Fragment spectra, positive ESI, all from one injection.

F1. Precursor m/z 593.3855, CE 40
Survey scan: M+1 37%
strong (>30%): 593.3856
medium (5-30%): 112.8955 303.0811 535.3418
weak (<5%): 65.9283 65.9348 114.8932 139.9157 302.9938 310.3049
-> No annotation. Retention 6.9 min.

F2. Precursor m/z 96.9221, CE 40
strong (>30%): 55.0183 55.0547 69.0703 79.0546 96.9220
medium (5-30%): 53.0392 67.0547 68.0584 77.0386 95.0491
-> Unassigned. Retention 6.9 min.

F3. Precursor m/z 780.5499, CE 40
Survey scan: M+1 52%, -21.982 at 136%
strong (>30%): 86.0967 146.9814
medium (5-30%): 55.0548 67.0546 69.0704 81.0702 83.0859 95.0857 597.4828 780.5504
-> Ion C42H80NNaO8P+, likely [M+Na]+ of C42H80NO8P; structure open. Class: Glycerophospholipids. Retention 6.9 min.
Peak formulas, by exact mass: m/z 55.0548 C4H7+ | m/z 67.0546 C5H7+ | m/z 69.0704 C5H9+ | m/z 81.0702 C6H9+ | m/z 83.0859 C6H11+ | m/z 86.0967 C5H12N+ | m/z 95.0857 C7H11+ | m/z 146.9814 C2H5NaO4P+ | m/z 780.5504 C42H80NNaO8P+ precursor

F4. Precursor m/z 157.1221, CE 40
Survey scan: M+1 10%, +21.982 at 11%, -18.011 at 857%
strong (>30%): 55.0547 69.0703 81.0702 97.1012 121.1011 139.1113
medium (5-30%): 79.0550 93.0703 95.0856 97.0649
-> Tentatively Delta-nonalactone, CCCCC1CCCC(=O)O1 or a related isomer (C9H16O2, [M+H]+). Class: Lactones. Retention 6.9 min.
Possible structures for C9H16O2 [M+H]+ (probability): Delta-nonalactone, CCCCC1CCCC(=O)O1 (0.28) | -Nonanolactone, CCCCCC1CCC(=O)O1 (0.14) | 3-Methyl-4-octanolide, CCCCC1OC(=O)CC1C (0.05) | 4-Hydroxynonenal, CCCCCC(O)C=CC=O (0.03) | not listed (0.50)
Peak formulas, by exact mass: m/z 55.0547 C4H7+ | m/z 69.0703 C5H9+ (C4H8O2 lost) | m/z 79.0550 C6H7+ (C3H10O2 lost) | m/z 81.0702 C6H9+ (C3H8O2 lost) | m/z 93.0703 C7H9+ (C2H8O2 lost) | m/z 95.0856 C7H11+ (C2H6O2 lost) | m/z 97.0649 C6H9O+ (C3H8O lost) | m/z 97.1012 C7H13+ (C2H4O2 lost) | m/z 121.1011 C9H13+ (2 H2O lost) | m/z 139.1113 C9H15O+ (H2O lost)

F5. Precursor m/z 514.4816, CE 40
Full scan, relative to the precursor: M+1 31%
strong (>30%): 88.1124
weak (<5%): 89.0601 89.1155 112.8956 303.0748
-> Best ion formula, uncertain: C31H64NO4+. A better scan would help confirm this. Retention 6.9 min.
Peak formulas, by exact mass: m/z 88.1124 C5H14N+

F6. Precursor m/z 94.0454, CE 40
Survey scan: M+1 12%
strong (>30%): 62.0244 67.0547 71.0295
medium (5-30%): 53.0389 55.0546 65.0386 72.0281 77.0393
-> No annotation. Retention 6.8 min.

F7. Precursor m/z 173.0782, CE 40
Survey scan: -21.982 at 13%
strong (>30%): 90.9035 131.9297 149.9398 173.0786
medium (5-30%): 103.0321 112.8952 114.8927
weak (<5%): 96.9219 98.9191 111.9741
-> Reads as inorganic or metal-containing ion. Retention 6.9 min.

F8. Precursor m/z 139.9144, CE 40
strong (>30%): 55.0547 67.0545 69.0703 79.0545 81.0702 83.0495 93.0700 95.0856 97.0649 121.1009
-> Unknown. Retention 7.0 min.

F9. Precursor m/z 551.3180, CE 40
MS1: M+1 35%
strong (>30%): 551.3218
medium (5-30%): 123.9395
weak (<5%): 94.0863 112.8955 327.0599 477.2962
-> Ion formula C25H52KO10+; adduct and structure open. Another ion of the same compound would help confirm this. Retention 6.9 min.

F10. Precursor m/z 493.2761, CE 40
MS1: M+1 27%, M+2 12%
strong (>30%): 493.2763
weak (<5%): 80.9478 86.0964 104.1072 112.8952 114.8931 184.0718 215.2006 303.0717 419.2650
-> By mass alone: 104.1072 C5H14NO+, 86.0964 C5H12N+. Commonly read as 104.1072 (choline), though other structures fit. Retention 7.0 min.

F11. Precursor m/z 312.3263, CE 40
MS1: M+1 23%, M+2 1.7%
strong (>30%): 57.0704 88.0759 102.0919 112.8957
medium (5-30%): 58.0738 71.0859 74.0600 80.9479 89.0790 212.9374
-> Best ion formula, uncertain: C20H42NO+. The call may need more than this one scan. Retention 6.8 min.
Peak formulas, by exact mass: m/z 57.0704 C4H9+ | m/z 71.0859 C5H11+ | m/z 74.0600 C3H8NO+ | m/z 88.0759 C4H10NO+ | m/z 102.0919 C5H12NO+

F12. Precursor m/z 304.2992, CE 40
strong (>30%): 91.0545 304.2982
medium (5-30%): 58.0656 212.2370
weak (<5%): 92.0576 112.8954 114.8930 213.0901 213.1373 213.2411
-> Ranked ion formulas (unconfirmed): C21H38N+ (score 0.89, explains 62%). Assuming C21H38N+: fragments: 212.2370 C14H30N+, 91.0545 C7H7+, 58.0656 C3H8N+. The spectrum may be mixed. Retention 7.0 min.

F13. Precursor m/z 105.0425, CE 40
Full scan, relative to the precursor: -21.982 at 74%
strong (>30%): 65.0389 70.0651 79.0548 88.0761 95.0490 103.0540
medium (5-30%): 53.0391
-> By mass alone: 53.0391 C4H5+. Retention 7.0 min.

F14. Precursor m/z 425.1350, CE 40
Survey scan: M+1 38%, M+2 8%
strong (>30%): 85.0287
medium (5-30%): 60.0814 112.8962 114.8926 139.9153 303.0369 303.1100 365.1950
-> Ion C22H26KO6+, likely [M+K]+ of C22H26O6; structure open. Another ion of the same compound would help confirm this. Retention 7.0 min.
Peak formulas, by exact mass: m/z 85.0287 C4H5O2+

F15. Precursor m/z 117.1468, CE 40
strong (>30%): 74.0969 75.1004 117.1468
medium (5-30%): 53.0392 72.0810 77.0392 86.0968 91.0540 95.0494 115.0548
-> Ion formula C7H18N+; adduct and structure open. The selected precursor is its M+1 isotope peak. Retention 6.9 min.

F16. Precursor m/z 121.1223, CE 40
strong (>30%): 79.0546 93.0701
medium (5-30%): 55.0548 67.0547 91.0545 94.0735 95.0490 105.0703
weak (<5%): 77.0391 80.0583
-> No annotation. The spectrum may be mixed. Retention 7.0 min.

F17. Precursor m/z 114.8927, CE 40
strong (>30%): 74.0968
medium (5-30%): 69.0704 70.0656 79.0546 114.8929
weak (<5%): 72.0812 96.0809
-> Unassigned. Retention 6.9 min.

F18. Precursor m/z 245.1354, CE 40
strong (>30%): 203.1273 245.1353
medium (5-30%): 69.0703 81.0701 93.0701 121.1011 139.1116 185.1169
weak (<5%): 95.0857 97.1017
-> By mass alone: 121.1011 C9H13+, 95.0857 C7H11+, 93.0701 C7H9+, 81.0701 C6H9+, 69.0703 C5H9+. Ranked ion formulas (unconfirmed): C10H22NaO5+ (score 0.27, explains 87%). The spectrum may be mixed. Retention 6.9 min.

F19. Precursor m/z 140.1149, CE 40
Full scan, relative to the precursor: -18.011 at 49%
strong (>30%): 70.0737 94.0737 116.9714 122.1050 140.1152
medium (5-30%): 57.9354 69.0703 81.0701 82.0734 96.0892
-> Ion formula C9H15O+; adduct and structure open. The selected precursor is its M+1 isotope peak. Retention 6.9 min.

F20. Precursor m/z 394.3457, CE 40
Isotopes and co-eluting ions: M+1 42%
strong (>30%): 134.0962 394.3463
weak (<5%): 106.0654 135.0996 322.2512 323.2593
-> Likely DODPA, CC(C)(C)CC(C)(C)c1ccc(Nc2ccc(C(C)(C)CC(C)(C)C)cc2)cc1 (C28H43N, [M+H]+). Class: Benzene and substituted derivatives. Retention 6.9 min.
Possible structures for C28H43N [M+H]+ (probability): DODPA, CC(C)(C)CC(C)(C)c1ccc(Nc2ccc(C(C)(C)CC(C)(C)C)cc2)cc1 (0.70) | CCCCCC(C)(C)c1ccc(Nc2ccc(C(C)(C)CCCCC)cc2)cc1 (0.12) | CCC(C)(C)C(C)(C)c1ccc(Nc2ccc(C(C)(C)C(C)(C)CC)cc2)cc1 (0.04) | not listed (0.14)
Peak formulas, by exact mass: m/z 134.0962 C9H12N+ | m/z 394.3463 C28H44N+ precursor

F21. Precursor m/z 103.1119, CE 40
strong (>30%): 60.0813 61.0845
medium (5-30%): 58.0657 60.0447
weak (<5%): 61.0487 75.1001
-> By mass alone: 60.0813 C3H10N+, 58.0657 C3H8N+. The spectrum may be mixed. Retention 6.8 min.

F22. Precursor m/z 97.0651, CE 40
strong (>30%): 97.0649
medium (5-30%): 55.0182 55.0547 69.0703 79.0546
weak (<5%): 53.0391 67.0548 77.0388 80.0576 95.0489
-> Ion C6H9O+, likely [M+H]+ of C6H8O; structure open. The spectrum may be mixed. Retention 6.9 min.
Possible structures for C6H8O [M+H]+ (probability): 2-cyclohexen-1-one, O=C1C=CCCC1 (0.25) | 3-methyl-2-cyclopenten-1-one, CC1=CC(=O)CC1 (0.11) | CC1=CCCC1=O (0.06) | not listed (0.58)
Peak formulas, by exact mass: m/z 53.0391 C4H5+ (C2H4O lost) | m/z 55.0182 C3H3O+ (C3H6 lost) | m/z 55.0547 C4H7+ (C2H2O lost) | m/z 67.0548 C5H7+ (CH2O lost) | m/z 69.0703 C5H9+ (CO lost) | m/z 79.0546 C6H7+ (H2O lost) | m/z 97.0649 C6H9O+ precursor

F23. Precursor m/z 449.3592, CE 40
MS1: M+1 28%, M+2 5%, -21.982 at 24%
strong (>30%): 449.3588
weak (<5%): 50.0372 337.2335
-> Ion C26H50NaO4+, likely [M+Na]+ of C26H50O4; structure open. Retention 6.9 min.

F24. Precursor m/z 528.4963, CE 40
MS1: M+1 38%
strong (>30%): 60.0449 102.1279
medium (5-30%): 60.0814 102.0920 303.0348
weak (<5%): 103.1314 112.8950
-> By mass alone: 102.1279 C6H16N+, 60.0449 C2H6NO+. Ranked ion formulas (unconfirmed): C32H66NO4+ (score 0.51, explains 56%). Retention 6.9 min.

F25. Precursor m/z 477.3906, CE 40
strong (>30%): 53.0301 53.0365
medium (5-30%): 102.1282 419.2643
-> Ion formula C28H54NaO4+; adduct and structure open. Another ion of the same compound would help confirm this. The spectrum may be mixed. Retention 7.1 min.

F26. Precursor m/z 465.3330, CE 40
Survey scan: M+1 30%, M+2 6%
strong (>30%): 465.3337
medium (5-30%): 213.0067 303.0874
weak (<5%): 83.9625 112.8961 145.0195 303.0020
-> Ion formula C26H50KO4+; adduct and structure open. Another ion of the same compound would help confirm this. Retention 6.9 min.

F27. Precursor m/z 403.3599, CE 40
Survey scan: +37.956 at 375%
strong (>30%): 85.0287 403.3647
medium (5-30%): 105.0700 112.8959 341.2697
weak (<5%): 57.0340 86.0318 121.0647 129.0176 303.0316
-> By mass alone: 105.0700 C8H9+, 85.0287 C4H5O2+. Retention 7.0 min.

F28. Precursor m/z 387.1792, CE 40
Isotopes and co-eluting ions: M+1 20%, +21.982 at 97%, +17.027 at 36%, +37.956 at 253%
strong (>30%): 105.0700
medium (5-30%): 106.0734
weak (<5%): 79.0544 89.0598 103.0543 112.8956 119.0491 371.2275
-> Tentatively Cc1ccc(C2OC3COC(c4ccc(C)cc4)OC3C(C(O)CO)O2)cc1 (C22H26O6, [M+H]+). Retention 6.9 min.
Possible structures for C22H26O6 [M+H]+ (probability): Cc1ccc(C2OC3COC(c4ccc(C)cc4)OC3C(C(O)CO)O2)cc1 (0.58) | not listed (0.42)
Peak formulas, by exact mass: m/z 105.0700 C8H9+

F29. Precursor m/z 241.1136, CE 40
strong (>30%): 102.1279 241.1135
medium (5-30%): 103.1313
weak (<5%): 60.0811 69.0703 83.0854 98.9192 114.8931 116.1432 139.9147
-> By mass alone: 60.0811 C3H10N+. The spectrum may be mixed. Retention 6.9 min.

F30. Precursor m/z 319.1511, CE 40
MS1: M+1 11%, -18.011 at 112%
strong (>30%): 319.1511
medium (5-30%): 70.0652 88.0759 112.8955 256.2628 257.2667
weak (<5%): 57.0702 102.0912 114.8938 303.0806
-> By mass alone: 102.0912 C5H12NO+, 88.0759 C4H10NO+, 70.0652 C4H8N+, 57.0702 C4H9+. Commonly read as 70.0652 (proline immonium), though other structures fit. Retention 6.9 min.

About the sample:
Sample origin: Homo sapiens
Mass spectrometer: Thermo Orbitrap Exploris 120
Run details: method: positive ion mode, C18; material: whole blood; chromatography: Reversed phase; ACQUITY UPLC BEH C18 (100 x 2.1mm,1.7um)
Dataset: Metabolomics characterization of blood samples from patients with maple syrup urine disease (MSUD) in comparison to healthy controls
